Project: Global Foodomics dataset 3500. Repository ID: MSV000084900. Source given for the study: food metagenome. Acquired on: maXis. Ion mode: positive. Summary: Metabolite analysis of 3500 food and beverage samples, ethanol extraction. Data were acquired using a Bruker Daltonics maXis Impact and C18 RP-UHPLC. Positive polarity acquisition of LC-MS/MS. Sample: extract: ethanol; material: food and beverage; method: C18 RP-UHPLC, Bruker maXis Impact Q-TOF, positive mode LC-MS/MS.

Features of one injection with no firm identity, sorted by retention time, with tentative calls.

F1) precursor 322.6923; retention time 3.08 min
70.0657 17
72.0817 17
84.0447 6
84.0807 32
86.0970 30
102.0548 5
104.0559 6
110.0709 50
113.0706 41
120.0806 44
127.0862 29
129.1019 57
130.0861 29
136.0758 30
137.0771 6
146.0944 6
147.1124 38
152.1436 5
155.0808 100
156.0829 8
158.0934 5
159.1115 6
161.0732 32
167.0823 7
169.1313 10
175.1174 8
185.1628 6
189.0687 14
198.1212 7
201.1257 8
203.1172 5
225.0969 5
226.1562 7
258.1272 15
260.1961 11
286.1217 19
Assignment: By mass alone: 102.0548 C4H8NO2+, 86.0970 C5H12N+, 84.0807 C5H10N+, 84.0447 C4H6NO+, 72.0817 C4H10N+, 70.0657 C4H8N+.

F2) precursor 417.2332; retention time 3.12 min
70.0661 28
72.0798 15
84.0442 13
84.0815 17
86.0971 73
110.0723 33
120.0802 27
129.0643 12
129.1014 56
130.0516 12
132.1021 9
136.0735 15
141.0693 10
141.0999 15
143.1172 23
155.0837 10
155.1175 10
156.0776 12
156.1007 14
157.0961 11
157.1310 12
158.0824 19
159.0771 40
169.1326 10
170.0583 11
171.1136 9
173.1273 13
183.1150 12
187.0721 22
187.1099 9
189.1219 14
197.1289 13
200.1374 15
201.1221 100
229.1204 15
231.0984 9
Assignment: Likely formula C18H32N4O7 ([M+H]+, ion C18H33N4O7+). Likely class: Polypeptides. A better scan would help confirm this.
Annotated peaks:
231.0984 C9H15N2O5+
229.1204 C15H17O2+
201.1221 C9H17N2O3+
200.1374 C9H18N3O2+
197.1289 C10H17N2O2+
189.1219 C8H17N2O3+
187.0721 C7H11N2O4+
183.1150 C14H15+
173.1273 C8H17N2O2+
171.1136 C8H15N2O2+
169.1326 C9H17N2O+
159.0771 C6H11N2O3+
158.0824 C7H12NO3+
157.0961 C7H13N2O2+
156.1007 C8H14NO2+
155.1175 C8H15N2O+
155.0837 C12H11+
143.1172 C7H15N2O+
141.0999 C7H13N2O+
141.0693 C11H9+
132.1021 C6H14NO2+
129.0643 C5H9N2O2+
86.0971 C5H12N+
84.0815 C5H10N+
84.0442 C4H6NO+
72.0798 C4H10N+
70.0661 C4H8N+

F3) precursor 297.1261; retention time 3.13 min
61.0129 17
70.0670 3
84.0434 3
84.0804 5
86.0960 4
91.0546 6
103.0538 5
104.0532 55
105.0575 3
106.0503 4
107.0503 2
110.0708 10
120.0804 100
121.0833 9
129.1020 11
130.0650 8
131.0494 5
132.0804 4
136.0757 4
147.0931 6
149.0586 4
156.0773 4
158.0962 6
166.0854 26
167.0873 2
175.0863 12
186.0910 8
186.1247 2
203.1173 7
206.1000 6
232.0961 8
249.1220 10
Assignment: [M+H]+ of C14H20N2O3S; probably H-Met-Phe-OH, CSCCC(N)C(=O)NC(Cc1ccccc1)C(=O)O or a near isomer. Likely class: Carboxylic acids and derivatives.
Ranked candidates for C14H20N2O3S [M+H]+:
H-Met-Phe-OH, CSCCC(N)C(=O)NC(Cc1ccccc1)C(=O)O, p=31%
none of these, p=69%
Annotated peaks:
249.1220 C13H17N2O3+ loss of CH4S
232.0961 C13H14NO3+ loss of CH7NS
206.1000 C12H16NS+ loss of C2H5NO3
203.1173 C12H15N2O+ loss of C2H6O2S
186.0910 C12H12NO+
175.0863 C10H11N2O+
166.0854 C9H12NO2+
158.0962 C11H12N+
147.0931 C6H15N2S+
131.0494 C9H7O+
130.0650 C9H8N+
104.0532 C4H10NS+
103.0538 C8H7+
91.0546 C7H7+
84.0804 C5H10N+

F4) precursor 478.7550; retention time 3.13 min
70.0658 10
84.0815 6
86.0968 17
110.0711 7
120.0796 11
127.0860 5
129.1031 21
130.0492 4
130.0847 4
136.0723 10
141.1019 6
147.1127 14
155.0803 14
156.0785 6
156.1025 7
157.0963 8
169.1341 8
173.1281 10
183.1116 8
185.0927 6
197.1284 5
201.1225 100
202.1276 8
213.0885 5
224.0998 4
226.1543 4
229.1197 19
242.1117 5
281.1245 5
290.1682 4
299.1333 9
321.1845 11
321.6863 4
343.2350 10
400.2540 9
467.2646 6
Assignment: By mass alone: 86.0968 C5H12N+, 84.0815 C5H10N+, 70.0658 C4H8N+.

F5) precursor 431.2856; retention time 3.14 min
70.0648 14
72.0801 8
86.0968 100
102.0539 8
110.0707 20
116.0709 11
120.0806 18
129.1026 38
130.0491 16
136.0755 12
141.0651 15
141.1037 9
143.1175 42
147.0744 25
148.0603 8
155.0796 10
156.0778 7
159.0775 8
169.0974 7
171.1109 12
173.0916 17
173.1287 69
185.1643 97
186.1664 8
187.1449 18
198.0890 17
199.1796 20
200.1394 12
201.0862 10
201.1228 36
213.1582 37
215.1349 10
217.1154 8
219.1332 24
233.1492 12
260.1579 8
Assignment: Likely formula C20H38N4O6 ([M+H]+, ion C20H39N4O6+). Likely class: Polypeptides. A better scan would help confirm this.
Annotated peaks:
260.1579 C11H22N3O4+
233.1492 C10H21N2O4+
219.1332 C9H19N2O4+
217.1154 C9H17N2O4+
213.1582 C11H21N2O2+
201.1228 C9H17N2O3+
201.0862 C8H13N2O4+
200.1394 C9H18N3O2+
199.1796 C11H23N2O+
187.1449 C9H19N2O2+
185.1643 C10H21N2O+
173.1287 C8H17N2O2+
173.0916 C7H13N2O3+
171.1109 C8H15N2O2+
169.0974 C8H13N2O2+
159.0775 C6H11N2O3+
155.0796 C7H11N2O2+
148.0603 C5H10NO4+
147.0744 C5H11N2O3+
143.1175 C7H15N2O+
141.0651 C6H9N2O2+
136.0755 C8H10NO+
130.0491 C5H8NO3+
116.0709 C5H10NO2+
110.0707 C5H8N3+
102.0539 C4H8NO2+
86.0968 C5H12N+
72.0801 C4H10N+
70.0648 C4H8N+

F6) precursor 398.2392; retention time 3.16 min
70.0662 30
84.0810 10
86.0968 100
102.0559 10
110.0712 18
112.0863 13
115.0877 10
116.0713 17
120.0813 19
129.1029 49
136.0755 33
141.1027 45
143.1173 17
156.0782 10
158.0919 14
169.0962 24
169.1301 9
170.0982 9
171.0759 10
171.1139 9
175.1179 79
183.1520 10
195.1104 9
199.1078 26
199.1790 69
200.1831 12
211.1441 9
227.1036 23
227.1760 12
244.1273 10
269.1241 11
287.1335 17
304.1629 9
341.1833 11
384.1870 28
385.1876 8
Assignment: By mass alone: 116.0713 C5H10NO2+, 115.0877 C5H11N2O+, 102.0559 C4H8NO2+, 86.0968 C5H12N+, 84.0810 C5H10N+, 70.0662 C4H8N+.

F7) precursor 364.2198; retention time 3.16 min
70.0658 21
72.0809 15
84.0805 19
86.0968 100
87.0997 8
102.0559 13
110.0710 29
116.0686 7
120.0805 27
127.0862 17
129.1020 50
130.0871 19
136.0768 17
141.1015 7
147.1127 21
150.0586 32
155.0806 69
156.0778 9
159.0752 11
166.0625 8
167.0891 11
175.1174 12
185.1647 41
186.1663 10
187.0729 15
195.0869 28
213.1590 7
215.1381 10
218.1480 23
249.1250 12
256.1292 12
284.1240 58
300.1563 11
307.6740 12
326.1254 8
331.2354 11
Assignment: Ion formula probably C19H30N3O4+.
Annotated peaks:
300.1563 C18H22NO3+ loss of CH8N2O
256.1292 C11H18N3O4+
218.1480 C9H20N3O3+
215.1381 C10H19N2O3+
213.1590 C11H21N2O2+
185.1647 C10H21N2O+
159.0752 C6H11N2O3+
155.0806 C7H11N2O2+
147.1127 C6H15N2O2+
141.1015 C7H13N2O+
136.0768 C8H10NO+
130.0871 C6H12NO2+
127.0862 C6H11N2O+
116.0686 C5H10NO2+
110.0710 C5H8N3+
102.0559 C4H8NO2+
86.0968 C5H12N+
84.0805 C5H10N+
72.0809 C4H10N+
70.0658 C4H8N+

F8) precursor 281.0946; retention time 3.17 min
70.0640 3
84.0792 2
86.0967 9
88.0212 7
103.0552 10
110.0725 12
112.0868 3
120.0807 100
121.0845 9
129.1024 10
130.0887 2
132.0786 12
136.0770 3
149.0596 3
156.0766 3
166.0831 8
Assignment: [M+H]+ of C13H16N2O3S; a weak lead is 3-phenyl-2-(1,3-thiazolidine-4-carbonylamino)propanoic acid, O=C(O)C(Cc1ccccc1)NC(=O)C1CSCN1 or something close to it. Likely class: Carboxylic acids and derivatives.
Ranked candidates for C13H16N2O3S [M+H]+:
3-phenyl-2-(1,3-thiazolidine-4-carbonylamino)propanoic acid, O=C(O)C(Cc1ccccc1)NC(=O)C1CSCN1, p=69%
none of these, p=31%
Annotated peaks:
132.0786 C9H10N+
103.0552 C8H7+
88.0212 C3H6NS+
86.0967 C5H12N+

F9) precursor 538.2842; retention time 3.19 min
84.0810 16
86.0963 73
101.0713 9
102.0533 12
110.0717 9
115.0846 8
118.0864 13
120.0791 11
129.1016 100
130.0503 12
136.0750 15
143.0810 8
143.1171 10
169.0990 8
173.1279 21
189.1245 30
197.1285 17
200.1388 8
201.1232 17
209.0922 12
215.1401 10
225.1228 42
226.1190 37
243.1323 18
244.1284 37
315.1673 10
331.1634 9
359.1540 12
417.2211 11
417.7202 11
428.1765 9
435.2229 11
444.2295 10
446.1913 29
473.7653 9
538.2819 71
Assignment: Ion formula probably C23H41N5NaO8+. This ion alone may not settle the call.
Annotated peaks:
538.2819 C23H41N5NaO8+ (precursor)
143.1171 C7H15N2O+
136.0750 C8H10NO+
130.0503 C5H8NO3+
118.0864 C5H12NO2+
110.0717 C5H8N3+
101.0713 C4H9N2O+
86.0963 C5H12N+
84.0810 C5H10N+

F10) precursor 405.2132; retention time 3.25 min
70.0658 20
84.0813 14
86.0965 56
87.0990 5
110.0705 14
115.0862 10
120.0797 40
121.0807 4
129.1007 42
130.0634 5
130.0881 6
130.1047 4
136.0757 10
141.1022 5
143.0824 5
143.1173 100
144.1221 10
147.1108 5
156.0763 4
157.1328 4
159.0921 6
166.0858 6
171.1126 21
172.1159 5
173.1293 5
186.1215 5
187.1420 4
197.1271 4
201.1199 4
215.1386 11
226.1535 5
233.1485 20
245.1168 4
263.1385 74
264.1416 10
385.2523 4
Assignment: Likely formula C20H28N4O5 ([M+H]+, ion C20H29N4O5+). A better scan would help confirm this.
Ranked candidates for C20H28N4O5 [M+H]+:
CC(C)C(NC(=O)C(N)Cc1c[nH]c2ccccc12)C(=O)NC(C(=O)O)C(C)O, p=45%
none of these, p=55%
Annotated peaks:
263.1385 C14H19N2O3+
233.1485 C10H21N2O4+
226.1535 C11H20N3O2+
215.1386 C10H19N2O3+
197.1271 C10H17N2O2+
186.1215 C8H16N3O2+
173.1293 C8H17N2O2+
171.1126 C8H15N2O2+
166.0858 C9H12NO2+
159.0921 C10H11N2+
147.1108 C6H15N2O2+
143.1173 C7H15N2O+
143.0824 C6H11N2O2+
141.1022 C7H13N2O+
136.0757 C8H10NO+
130.0634 C9H8N+
115.0862 C5H11N2O+
110.0705 C5H8N3+
86.0965 C5H12N+
84.0813 C5H10N+
70.0658 C4H8N+

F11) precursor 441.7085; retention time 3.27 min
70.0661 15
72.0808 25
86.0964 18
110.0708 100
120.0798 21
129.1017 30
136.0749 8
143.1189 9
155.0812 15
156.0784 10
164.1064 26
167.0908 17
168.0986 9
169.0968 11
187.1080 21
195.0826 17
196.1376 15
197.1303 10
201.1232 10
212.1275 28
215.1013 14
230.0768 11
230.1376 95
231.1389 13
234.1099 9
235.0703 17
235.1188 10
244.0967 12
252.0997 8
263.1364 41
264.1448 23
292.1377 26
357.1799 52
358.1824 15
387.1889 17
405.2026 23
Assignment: By mass alone: 86.0964 C5H12N+, 72.0808 C4H10N+, 70.0661 C4H8N+.

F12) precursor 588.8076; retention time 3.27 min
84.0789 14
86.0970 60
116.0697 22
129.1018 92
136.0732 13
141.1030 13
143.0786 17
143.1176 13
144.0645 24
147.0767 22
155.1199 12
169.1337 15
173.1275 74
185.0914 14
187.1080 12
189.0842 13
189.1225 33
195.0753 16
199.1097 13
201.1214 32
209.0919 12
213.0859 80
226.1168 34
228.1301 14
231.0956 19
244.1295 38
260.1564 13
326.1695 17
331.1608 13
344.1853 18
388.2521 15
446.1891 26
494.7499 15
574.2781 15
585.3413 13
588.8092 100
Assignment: By mass alone: 116.0697 C5H10NO2+, 86.0970 C5H12N+, 84.0789 C5H10N+.

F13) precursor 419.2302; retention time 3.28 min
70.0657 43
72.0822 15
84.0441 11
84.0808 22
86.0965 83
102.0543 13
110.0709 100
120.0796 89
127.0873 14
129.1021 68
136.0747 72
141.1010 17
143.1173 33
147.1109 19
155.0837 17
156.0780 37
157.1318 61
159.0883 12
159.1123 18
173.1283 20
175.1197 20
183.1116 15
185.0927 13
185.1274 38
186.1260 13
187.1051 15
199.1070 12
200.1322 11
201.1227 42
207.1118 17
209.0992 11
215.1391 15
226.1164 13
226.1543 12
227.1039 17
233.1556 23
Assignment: By mass alone: 147.1109 C6H15N2O2+, 102.0543 C4H8NO2+, 86.0965 C5H12N+, 84.0808 C5H10N+, 72.0822 C4H10N+, 70.0657 C4H8N+. Candidate ion formulas, none certain: C26H31N2O3+ (score 0.16, explains 96%).

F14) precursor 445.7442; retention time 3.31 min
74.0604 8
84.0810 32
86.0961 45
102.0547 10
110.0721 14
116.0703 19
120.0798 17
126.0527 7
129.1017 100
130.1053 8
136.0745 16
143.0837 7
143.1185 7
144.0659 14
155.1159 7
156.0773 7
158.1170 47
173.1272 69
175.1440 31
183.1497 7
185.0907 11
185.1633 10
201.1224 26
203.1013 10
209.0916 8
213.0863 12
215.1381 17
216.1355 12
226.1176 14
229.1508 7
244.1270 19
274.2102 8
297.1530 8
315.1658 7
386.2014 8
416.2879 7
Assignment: By mass alone: 116.0703 C5H10NO2+, 102.0547 C4H8NO2+, 86.0961 C5H12N+, 84.0810 C5H10N+, 74.0604 C3H8NO+.

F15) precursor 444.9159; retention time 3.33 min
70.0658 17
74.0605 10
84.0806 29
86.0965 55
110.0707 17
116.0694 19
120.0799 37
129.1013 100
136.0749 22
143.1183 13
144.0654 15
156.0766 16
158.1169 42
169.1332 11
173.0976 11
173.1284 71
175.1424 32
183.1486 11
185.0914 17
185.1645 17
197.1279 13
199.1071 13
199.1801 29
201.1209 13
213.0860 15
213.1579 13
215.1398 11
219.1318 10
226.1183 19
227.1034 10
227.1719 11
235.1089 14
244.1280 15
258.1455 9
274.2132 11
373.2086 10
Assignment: By mass alone: 116.0694 C5H10NO2+, 86.0965 C5H12N+, 84.0806 C5H10N+, 74.0605 C3H8NO+, 70.0658 C4H8N+.
